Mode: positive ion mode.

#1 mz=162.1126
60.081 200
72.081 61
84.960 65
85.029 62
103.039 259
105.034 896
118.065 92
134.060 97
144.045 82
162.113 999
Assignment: Composition C7H16NO3+; not identified further. Retention time: 0.7 min.

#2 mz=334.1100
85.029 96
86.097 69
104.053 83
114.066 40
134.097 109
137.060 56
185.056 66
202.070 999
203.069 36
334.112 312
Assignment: Likely formula C12H17N5O5 ([M+Na]+, ion C12H17N5NaO5+). Retention time: 0.7 min.
Peaks:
  85.029: C4H5O2+
  86.097: C5H12N+
  114.066: C4H8N3O+
  134.097: C9H12N+
  137.060: C8H9O2+
  185.056: C7H9N2O4+
  202.070: C7H9N5NaO+
  334.112: C12H17N5NaO5+ precursor
Structure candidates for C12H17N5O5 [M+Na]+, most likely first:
  N2,N2-Dimethylguanosine, CN(C)c1nc2c(ncn2C2OC(CO)C(O)C2O)c(=O)[nH]1: 22%
  something else: 78%

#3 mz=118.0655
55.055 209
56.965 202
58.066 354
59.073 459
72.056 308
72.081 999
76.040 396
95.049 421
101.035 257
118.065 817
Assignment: Best ion formula, uncertain: C8H8N+. Retention time: 0.7 min.

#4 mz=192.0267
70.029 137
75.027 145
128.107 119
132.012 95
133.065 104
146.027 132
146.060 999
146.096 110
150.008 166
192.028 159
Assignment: Composition C7H7NNaO4+; not identified further. This ion alone may not settle the call. Much of the strong signal is not assigned to this ion. Retention time: 0.7 min.

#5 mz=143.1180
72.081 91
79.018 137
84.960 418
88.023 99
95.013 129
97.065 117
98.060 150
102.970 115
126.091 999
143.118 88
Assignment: Likely formula C7H14N2O ([M+H]+, ion C7H15N2O+). Retention time: 0.7 min.
Peaks:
  72.081: C4H10N+ (loss of C3H5NO)
  97.065: C6H9O+ (loss of CH6N2)
  98.060: C5H8NO+ (loss of C2H7N)
  126.091: C7H12NO+ (loss of NH3)
  143.118: C7H15N2O+ precursor

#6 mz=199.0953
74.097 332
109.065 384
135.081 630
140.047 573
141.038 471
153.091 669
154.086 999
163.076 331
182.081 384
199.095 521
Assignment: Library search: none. No formula scored well. Precursor loses 2 H2O to 163.076, CH2O2 + H2O to 135.081. By mass alone: 135.081 C9H11O+, 109.065 C7H9O+. Retention time: 0.7 min.

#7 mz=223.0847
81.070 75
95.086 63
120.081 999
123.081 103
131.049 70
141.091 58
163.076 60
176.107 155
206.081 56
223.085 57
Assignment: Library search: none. No formula scored well. By mass alone: 141.091 C8H13O2+, 120.081 C8H10N+, 81.070 C6H9+. Possible markers: 120.081 (phenylalanine immonium). Retention time: 0.7 min.

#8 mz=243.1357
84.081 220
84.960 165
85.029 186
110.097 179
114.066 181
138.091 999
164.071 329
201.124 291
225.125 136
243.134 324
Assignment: Likely formula C11H18N2O4 ([M+H]+, ion C11H19N2O4+). Retention time: 0.7 min.
Peaks:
  84.081: C5H10N+
  85.029: C4H5O2+
  110.097: C7H12N+
  138.091: C8H12NO+
  164.071: C9H10NO2+ (loss of C2H9NO2)
  201.124: C9H17N2O3+ (loss of C2H2O)
  243.134: C11H19N2O4+ precursor

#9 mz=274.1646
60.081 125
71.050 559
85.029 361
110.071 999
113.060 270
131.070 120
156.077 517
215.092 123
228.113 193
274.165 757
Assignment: Best ion formula, uncertain: C13H24NO5+. Retention time: 0.7 min.

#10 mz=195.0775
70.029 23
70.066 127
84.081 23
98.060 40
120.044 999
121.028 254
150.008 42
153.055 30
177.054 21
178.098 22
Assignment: [M+H]+ of C9H10N2O3; best candidate, uncertain: 4-Aminohippuric acid, Nc1ccc(C(=O)NCC(=O)O)cc1. Retention time: 0.7 min.
Peaks:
  70.066: C4H8N+
  98.060: C5H8NO+ (loss of C4H3NO2)
  120.044: C7H6NO+ (loss of C2H5NO2)
  121.028: C7H5O2+ (loss of C2H6N2O)
Structure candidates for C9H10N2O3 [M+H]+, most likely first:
  4-Aminohippuric acid, Nc1ccc(C(=O)NCC(=O)O)cc1: 57%
  something else: 43%

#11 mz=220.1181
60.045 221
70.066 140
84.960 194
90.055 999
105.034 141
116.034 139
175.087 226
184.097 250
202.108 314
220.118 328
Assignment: Likely pantothenic acid, CC(C)(CO)C(O)C(=O)NCCC(=O)O (C9H17NO5, [M+H]+). Retention time: 0.7 min.
Peaks:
  60.045: C2H6NO+
  70.066: C4H8N+
  90.055: C3H8NO2+
  105.034: C7H5O+
  116.034: C4H6NO3+ from *C(=O)NCCC(=O)O
  184.097: C9H14NO3+ (loss of 2 H2O)
  202.108: C9H16NO4+ (loss of H2O)
  220.118: C9H18NO5+ precursor
Structure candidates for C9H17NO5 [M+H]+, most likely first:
  pantothenic acid, CC(C)(CO)C(O)C(=O)NCCC(=O)O: 78%
  CC(C)(CO)C(O)C(=O)OCCC(N)=O: 5%
  something else: 17%

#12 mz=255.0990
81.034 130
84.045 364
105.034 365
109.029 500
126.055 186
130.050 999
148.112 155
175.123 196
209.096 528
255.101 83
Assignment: Likely formula C16H14O3 ([M+H]+, ion C16H15O3+). Much of the strong signal is not assigned to this ion. Retention time: 0.7 min.

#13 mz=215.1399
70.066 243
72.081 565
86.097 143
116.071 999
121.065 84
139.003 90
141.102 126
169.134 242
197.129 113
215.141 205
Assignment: Likely formula C10H18N2O3 ([M+H]+, ion C10H19N2O3+). Likely class: Carboxylic acids and derivatives. Retention time: 0.7 min.
Peaks:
  70.066: C4H8N+
  72.081: C4H10N+
  86.097: C5H12N+
  116.071: C5H10NO2+ (loss of C5H9NO)
  121.065: C8H9O+ (loss of C2H10N2O2)
  141.102: C7H13N2O+ (loss of C3H6O2)
  169.134: C9H17N2O+ (loss of CH2O2)
  197.129: C10H17N2O2+ (loss of H2O)
  215.141: C10H19N2O3+ precursor

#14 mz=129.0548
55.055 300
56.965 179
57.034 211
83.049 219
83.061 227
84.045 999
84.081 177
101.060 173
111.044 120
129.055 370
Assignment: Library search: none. No formula scored well. Precursor loses H2O to 111.044, CO to 101.060, CH2O2 to 83.049, C2H2O3 to 55.055. By mass alone: 111.044 C6H7O2+, 101.060 C5H9O2+, 84.045 C4H6NO+, 83.061 C4H7N2+, 83.049 C5H7O+, 57.034 C3H5O+, 55.055 C4H7+. Possible markers: 84.045 (glutamate or glutamine fragment). Retention time: 0.7 min.

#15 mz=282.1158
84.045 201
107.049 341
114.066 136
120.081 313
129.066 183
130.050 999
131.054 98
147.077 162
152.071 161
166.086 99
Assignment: Likely formula C13H16N2O5 ([M+H]+, ion C13H17N2O5+). What was isolated is the M+1 isotope of that ion. Retention time: 0.7 min.

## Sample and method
Source: Homo sapiens
Mass spectrometer: Q Exactive
Study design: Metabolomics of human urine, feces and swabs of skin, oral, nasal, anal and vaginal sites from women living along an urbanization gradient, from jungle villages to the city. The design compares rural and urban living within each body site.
Clinical group: healthy
Material: urine
Extract: methanol
Method: C18 positive ESI, Q Exactive
Dataset: Amerindians UrbanizationGradient
